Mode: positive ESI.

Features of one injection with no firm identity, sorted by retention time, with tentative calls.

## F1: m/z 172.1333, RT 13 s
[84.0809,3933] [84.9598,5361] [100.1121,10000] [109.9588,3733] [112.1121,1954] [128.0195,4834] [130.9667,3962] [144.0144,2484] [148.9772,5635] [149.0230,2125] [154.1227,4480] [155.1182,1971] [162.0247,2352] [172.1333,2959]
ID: C9H18NO2+; most likely C9H17NO2 as [M+H]+. No structure assigned. Much of the strong signal is not assigned to this ion.

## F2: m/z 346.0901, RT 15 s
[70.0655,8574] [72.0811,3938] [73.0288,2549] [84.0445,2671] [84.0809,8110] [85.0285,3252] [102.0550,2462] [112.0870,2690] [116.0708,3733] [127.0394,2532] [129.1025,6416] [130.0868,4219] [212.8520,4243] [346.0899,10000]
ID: Low-mass fragments fit 130.0868 C6H12NO2+, 129.1025 C6H13N2O+, 127.0394 C6H7O3+, 116.0708 C5H10NO2+, 112.0870 C5H10N3+, 102.0550 C4H8NO2+, 85.0285 C4H5O2+, 84.0809 C5H10N+, 84.0445 C4H6NO+, 73.0288 C3H5O2+, 72.0811 C4H10N+, 70.0655 C4H8N+. No formula scored well. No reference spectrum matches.

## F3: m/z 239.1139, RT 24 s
[55.0547,1353][C4H7+] [70.0654,1531][C4H8N+] [87.0441,901][C4H7O2+] [101.0598,2680][C5H9O2+] [111.0442,1737][C6H7O2+] [139.0870,941][C7H11N2O+] [140.0709,3503][C7H10NO2+] [175.0868,881] [179.0567,1519][C7H7N4O2+] [193.0976,3574] [194.0816,888] [221.0920,1323] [224.0904,3977][C9H12N4O3+•] [239.1138,10000][C10H15N4O3+ (precursor)]
ID: Best ion formula, uncertain: C10H15N4O3+. The call may need more than this one scan. (p = 0.77)

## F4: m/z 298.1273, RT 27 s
[69.0338,5093][C4H5O+] [83.0493,2303][C5H7O+] [87.0441,2220][C4H7O2+] [101.0598,8442][C5H9O2+] [111.0442,3367][C6H7O2+] [118.0864,10000][C5H12NO2+] [120.0810,3013][C8H10N+] [129.0549,2367][C6H9O3+] [139.0392,2981][C7H7O3+] [152.0569,2852] [163.0866,2698] [164.0706,4883][C9H10NO2+] [181.0497,2354][C9H9O4+] [298.1260,3521][C12H21NNaO6+ (precursor)]
ID: Best ion formula, uncertain: C12H21NNaO6+. This ion alone may not settle the call. (p = 0.78)

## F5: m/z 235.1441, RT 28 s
[55.0547,1885][C4H7+] [70.0654,788][C4H8N+] [81.0336,2874][C5H5O+] [83.0492,643][C5H7O+] [86.0965,626][C5H12N+] [101.0598,3840][C5H9O2+] [113.9638,559] [135.0919,5508][C8H11N2+] [136.0952,586] [176.0707,671][C10H10NO2+] [192.0658,2839] [193.9305,1946] [211.9405,764] [235.1440,10000][C13H19N2O2+ (precursor)]
ID: Best ion formula, uncertain: C13H19N2O2+. This ion alone may not settle the call. (p = 0.90)

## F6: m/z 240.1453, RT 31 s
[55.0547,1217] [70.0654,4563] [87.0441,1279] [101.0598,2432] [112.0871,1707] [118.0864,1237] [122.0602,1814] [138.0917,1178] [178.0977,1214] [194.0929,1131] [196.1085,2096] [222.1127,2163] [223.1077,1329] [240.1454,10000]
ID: Low-mass fragments fit 118.0864 C5H12NO2+, 112.0871 C5H10N3+. No formula scored well. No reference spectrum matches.

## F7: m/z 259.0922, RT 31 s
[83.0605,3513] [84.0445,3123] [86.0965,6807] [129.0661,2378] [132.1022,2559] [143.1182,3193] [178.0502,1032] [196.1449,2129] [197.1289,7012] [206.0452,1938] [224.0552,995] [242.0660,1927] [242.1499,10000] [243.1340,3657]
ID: Best ion formula, uncertain: C10H15N2O6+.

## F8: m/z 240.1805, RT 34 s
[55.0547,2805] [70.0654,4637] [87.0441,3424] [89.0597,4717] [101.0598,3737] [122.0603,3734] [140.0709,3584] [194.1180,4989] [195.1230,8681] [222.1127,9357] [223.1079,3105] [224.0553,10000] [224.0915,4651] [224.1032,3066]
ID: The ion is C10H26NO5+. A better scan would help confirm this.
